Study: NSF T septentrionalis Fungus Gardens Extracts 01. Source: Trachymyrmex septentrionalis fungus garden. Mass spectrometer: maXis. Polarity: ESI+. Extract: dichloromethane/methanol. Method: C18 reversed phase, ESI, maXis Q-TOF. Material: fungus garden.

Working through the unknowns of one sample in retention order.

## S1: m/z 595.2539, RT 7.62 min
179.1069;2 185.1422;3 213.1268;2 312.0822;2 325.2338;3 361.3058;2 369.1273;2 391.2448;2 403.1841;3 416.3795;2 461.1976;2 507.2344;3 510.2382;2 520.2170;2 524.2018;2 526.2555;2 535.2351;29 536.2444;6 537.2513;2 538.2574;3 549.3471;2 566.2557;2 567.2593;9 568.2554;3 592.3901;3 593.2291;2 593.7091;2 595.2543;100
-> Tentative composition C34H35N4O6+.

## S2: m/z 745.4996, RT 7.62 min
195.0036;100[C3H9NaO6P+] 195.0614;4 196.0037;7 253.0685;4 272.2022;4 287.1124;4 297.0517;4 422.6591;4 445.3364;4 481.7251;4 488.7320;5 493.2534;6 502.2693;5 549.4919;17 549.5993;4 550.4893;7 551.5010;19 552.5048;9 553.5215;6 559.3868;15 571.4689;5 573.4879;7[C37H65O4+] 574.4857;4 588.3481;4 685.3719;5 728.5604;4 743.4891;9 745.5071;10[C38H75NaO10P+ (precursor)]
-> Tentative composition C38H75NaO10P+.

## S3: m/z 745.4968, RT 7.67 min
195.0046;100 196.0056;7 197.1528;3 207.1833;4 300.2521;3 341.1749;3 501.2577;6[C23H43NaO8P+] 503.2725;4[C23H45NaO8P+] 517.4368;3 549.4883;31[C35H65O4+] 550.4911;7 551.4971;19 552.4979;13 553.5044;7 563.3758;4 571.4678;8 572.4715;6 573.4863;11 603.5324;3 683.3970;5 743.4785;7 745.5023;13[C38H75NaO10P+ (precursor)]
-> Likely formula C38H75O10P ([M+Na]+, ion C38H75NaO10P+). Likely class: Glycerophospholipids. Estimated probability 0.81.

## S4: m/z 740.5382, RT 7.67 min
195.0039;70 201.1352;5 231.1793;5 233.2283;6 289.1715;5 299.2521;7 327.2923;12[C23H37N+•] 353.2127;4 385.1561;4 399.1576;4 493.3765;4 508.2994;5 514.4002;5 549.4859;100[C35H65O4+] 550.4888;57 551.5031;81[C35H67O4+] 552.5038;24 553.5102;7 559.3957;9[C27H60O9P+] 568.2764;5 571.4756;9 572.4729;5 573.2579;4 573.4947;4 591.3654;5 599.4926;10 663.2065;4 724.4286;5
-> Tentative composition C38H79NO10P+.

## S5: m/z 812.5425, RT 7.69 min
184.0736;100[C5H15NO4P+] 211.1487;8[C16H19+] 215.0987;8 244.1351;6 245.1463;6 269.2283;7 277.2269;6 353.2058;6 378.7461;6 393.9802;7 431.1786;7 432.3210;6 446.2394;9 451.1590;6 458.3131;6 489.3541;7 495.3065;6[C24H48O8P+] 507.2751;10[C27H42NO6P+•] 509.2769;6 549.4880;9[C35H65O4+] 752.3969;7 753.8267;7 779.4363;6 794.5312;13[C44H77NO9P+ (loss of H2O)] 795.5674;6 800.3955;6 808.4595;6 808.5681;7
-> Likely the lipid PC 36:5;O2 (C44H78NO10P, [M+H]+). Estimated probability 0.74.

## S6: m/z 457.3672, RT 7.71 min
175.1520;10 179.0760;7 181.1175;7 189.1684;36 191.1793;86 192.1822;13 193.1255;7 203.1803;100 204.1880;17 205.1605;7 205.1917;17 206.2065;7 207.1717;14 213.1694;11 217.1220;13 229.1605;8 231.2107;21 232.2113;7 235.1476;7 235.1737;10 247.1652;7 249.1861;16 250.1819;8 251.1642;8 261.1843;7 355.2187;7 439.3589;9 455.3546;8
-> Composition C30H49O3+; not identified further.

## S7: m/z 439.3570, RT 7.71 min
175.1477;14[C13H19+] 177.1623;18 183.1222;12 186.1453;11 187.1468;14 189.1642;100[C14H21+] 190.1642;10 191.1772;27 201.1661;42 203.1785;82[C15H23+] 204.1814;21 205.1939;22 207.1236;9 213.1634;11[C16H21+] 215.1793;16[C16H23+] 217.1954;13[C16H25+] 225.1287;13 227.1751;17 229.1921;12 229.2281;10 231.2058;12 243.2158;10 255.2102;10[C19H27+] 269.2235;17 283.2420;36[C21H31+] 329.2421;11 393.3530;10[C29H45+ (loss of CH2O2)] 394.3556;17
-> Composition C30H47O2+; not identified further. This scan alone may not settle the call. Estimated probability 0.97.

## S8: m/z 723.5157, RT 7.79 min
184.0716;6 251.2355;4 299.2580;4 325.2710;11 327.2861;5 537.4814;4 549.4861;100[C35H65O4+] 550.4907;27 551.5040;89[C35H67O4+] 552.5056;30 553.5029;10 665.3458;3 720.4015;6 721.4061;9 721.4471;4
-> Likely formula C38H75O10P ([M+H]+, ion C38H76O10P+). Likely class: Glycerophospholipids. This scan alone may not settle the call. Estimated probability 0.93.

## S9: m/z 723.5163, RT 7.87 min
299.2597;6 325.2739;6[C20H37O3+] 537.4893;4[C34H65O4+] 549.4871;100[C35H65O4+] 550.4922;38 551.5031;94[C35H67O4+] 552.5023;37 720.4000;5 721.4066;4
-> Likely formula C38H75O10P ([M+H]+, ion C38H76O10P+). Likely class: Glycerophospholipids. Estimated probability 0.94.

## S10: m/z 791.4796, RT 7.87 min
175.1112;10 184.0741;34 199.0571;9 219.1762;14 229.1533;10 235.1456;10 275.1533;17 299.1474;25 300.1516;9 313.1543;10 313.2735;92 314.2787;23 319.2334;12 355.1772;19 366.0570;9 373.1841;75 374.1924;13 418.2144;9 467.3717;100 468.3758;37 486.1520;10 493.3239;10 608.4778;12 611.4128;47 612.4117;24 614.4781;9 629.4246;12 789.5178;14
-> Losses from the precursor: C6H10O5 to 629.4246, C12H20O10 to 467.3717. No confident formula. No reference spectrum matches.

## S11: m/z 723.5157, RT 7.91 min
207.2120;4 225.2262;5 299.2607;7 325.2712;4 326.2755;4 327.2889;7[C20H39O3+] 335.2520;3 549.4849;100[C35H65O4+] 550.4885;34 551.5005;91[C35H67O4+] 552.5029;34 553.5102;5 721.4650;3 723.5250;4[C38H76O10P+ (precursor)]
-> Likely formula C38H75O10P ([M+H]+, ion C38H76O10P+). Likely class: Glycerophospholipids. Estimated probability 0.95.

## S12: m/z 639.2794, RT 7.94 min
223.1477;8[C17H19+] 448.2872;7 478.2373;8[C32H32NO3+] 531.2157;6 534.2604;12[C30H36N3O6+] 535.2393;15 548.2687;7 555.2462;6[C33H35N2O6+ (loss of C3H4N2O)] 561.2490;100[C34H33N4O4+ (loss of C2H6O3)] 562.2549;47 563.2594;7 577.2435;7[C34H33N4O5+ (loss of C2H6O2)] 579.2514;12 587.2197;6 589.2536;14 590.2429;19 591.2508;9 593.2799;8 594.2780;7 604.2863;6 607.2451;13 620.4807;7 621.2651;37 622.2823;12 637.2682;8 637.3833;9 637.4264;12 639.2776;66[C36H39N4O7+ (precursor)]
-> Tentative composition C36H39N4O7+. This scan alone may not settle the call. Estimated probability 0.82.

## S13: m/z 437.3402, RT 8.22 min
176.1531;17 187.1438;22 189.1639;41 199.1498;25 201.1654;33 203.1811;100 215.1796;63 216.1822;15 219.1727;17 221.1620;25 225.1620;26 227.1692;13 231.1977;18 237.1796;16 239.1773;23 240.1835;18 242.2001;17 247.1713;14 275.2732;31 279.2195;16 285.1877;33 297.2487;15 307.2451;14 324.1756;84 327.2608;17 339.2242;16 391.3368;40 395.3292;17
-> Tentative composition C30H45O2+.

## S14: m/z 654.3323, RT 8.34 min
188.1105;4 228.0521;3 248.1404;4 249.0989;4 291.2303;4 337.0193;7 393.0860;25[C15H23O8P2+] 412.3701;3 522.2462;3 525.1796;41[C25H35O8P2+] 526.1754;11[C24H34NO8P2+] 526.3010;4 530.1949;3 551.2408;4 566.2410;12[C28H42NO7P2+ (loss of C5H12O)] 581.2421;100[C29H43O8P2+ (loss of C4H11N)] 581.3204;5 582.2458;30 583.2466;9 594.2531;4 637.3015;33 638.3107;17[C33H52O8P2+•] 639.3298;4 651.2872;23 651.4592;8 652.2909;23 652.4691;4 652.6521;4
-> Tentative composition C33H54NO8P2+. The call may need more than this one scan. Estimated probability 0.61.
Chance of each structure for C33H50O8P2 [M+NH4]+: 30% CC(C)(C)c1ccc(OP2(=O)OCC3(CO2)COP(=O)(Oc2ccc(C(C)(C)C)cc2C(C)(C)C)OC3)c(C(C)(C)C)c1 | 70% not listed

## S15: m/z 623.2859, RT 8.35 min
459.2221;7[C23H31N4O6+] 485.2336;8 486.2018;4[C28H28N3O5+] 487.2127;5 515.2427;11 522.2465;3 531.2379;45[C33H31N4O3+ (loss of C3H8O3)] 532.2391;17 533.2562;4 535.2300;3 536.2408;8 537.2466;9[C32H33N4O4+ (loss of C4H6O2)] 547.2362;7 548.2305;7 549.2498;32[C33H33N4O4+ (loss of C3H6O2)] 550.2495;7 559.2323;55[C34H31N4O4+ (loss of C2H8O2)] 560.2379;18 561.2395;6 563.2524;5[C35H35N2O5+ (loss of CH4N2O)] 563.2892;4 564.2734;5 565.2551;3 591.2601;88[C35H35N4O5+ (loss of CH4O)] 592.2651;28 594.2589;4[C35H36N3O6+ (loss of CH3N)] 621.2657;11 623.2858;100[C36H39N4O6+ (precursor)]
-> Tentative composition C36H39N4O6+. This scan alone may not settle the call. Estimated probability 0.83.
Chance of each structure for C36H38N4O6 [M+H]+: 13% C=Cc1c2[nH]c(c1C)C=C1NC(=C3c4[nH]c(c(C)c4C(=O)C3C(=O)OC)C=c3[nH]c(c(C=O)c3CC)=C2)C(CCC(=O)OC)C1C | 10% COC(=O)CCC1=C(C)C2=NC1=CC1=NC(=CC3=NC(=Cc4[nH]c(c(=C(C)O)c4C)=C2)C(C(C)=O)=C3C)C(C)=C1CCC(=O)OC | 4% COC(=O)CCC1=C(C)c2cc3[nH]c(cc4nc(cc5[nH]c(cc1n2)c(CCC(=O)OC)c5C)C(C1CO1)=C4C)c(C1CO1)c3C | 73% not listed

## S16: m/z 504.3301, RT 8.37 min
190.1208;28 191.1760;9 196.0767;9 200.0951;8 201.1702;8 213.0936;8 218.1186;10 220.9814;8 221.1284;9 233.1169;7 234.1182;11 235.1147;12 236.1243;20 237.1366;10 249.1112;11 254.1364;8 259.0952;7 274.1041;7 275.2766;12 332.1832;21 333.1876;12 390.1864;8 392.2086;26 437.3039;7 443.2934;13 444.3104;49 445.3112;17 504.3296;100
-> Tentative composition C27H47NNaO6+. This scan alone may not settle the call.

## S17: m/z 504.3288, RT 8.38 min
189.0692;6[C15H9+] 207.0963;8 215.1035;7[C12H16NaO2+] 219.0625;7[C10H12NaO4+] 236.1313;18 237.1334;10[C10H21O6+] 250.1107;11 254.1391;37[C13H20NO4+] 254.1910;9[C18H24N+] 258.1068;7 265.1479;7 299.1286;7 305.1784;11 306.1681;10[C15H25NNaO4+] 316.1420;7 317.2116;10[C20H29O3+] 329.1601;7 332.1826;37[C17H27NNaO4+] 388.2426;21 392.2020;18 393.2052;17 418.2030;9 444.3080;66[C25H43NNaO4+ (loss of C2H4O2)] 445.3094;22 486.2886;7 502.3134;7 502.3538;7 504.3317;100[C27H47NNaO6+ (precursor)]
-> Likely formula C27H47NO6 ([M+Na]+, ion C27H47NNaO6+). This scan alone may not settle the call. Estimated probability 0.89.

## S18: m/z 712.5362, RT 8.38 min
184.0735;19[C9H12O4+•] 215.1815;5 239.2336;6 243.2097;16[C18H27+] 248.2344;7 260.2365;100[C18H30N+] 260.2679;9 261.2151;9 261.2421;26 262.2255;5 263.2341;5 265.1008;6[C21H13+] 272.2601;15 273.2545;6 278.2432;5 279.2603;6 336.2912;10 338.2955;7 368.3116;21 369.3242;5 514.4611;23[C34H60NO2+] 537.4920;11[C37H63NO+•] 538.4910;7 544.3631;6 575.4974;31 679.4852;22 709.4830;27 710.4747;15
-> Tentative composition C40H74NO9+. Likely class: Sphingolipids. Estimated probability 0.84.

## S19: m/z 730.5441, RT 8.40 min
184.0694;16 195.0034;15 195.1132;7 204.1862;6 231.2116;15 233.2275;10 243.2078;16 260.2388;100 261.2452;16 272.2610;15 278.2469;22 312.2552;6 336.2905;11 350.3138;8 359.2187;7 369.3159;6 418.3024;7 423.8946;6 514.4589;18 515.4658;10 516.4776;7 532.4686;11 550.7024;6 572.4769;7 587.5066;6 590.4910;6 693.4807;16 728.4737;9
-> Tentative composition C40H76NO10+. This scan alone may not settle the call.
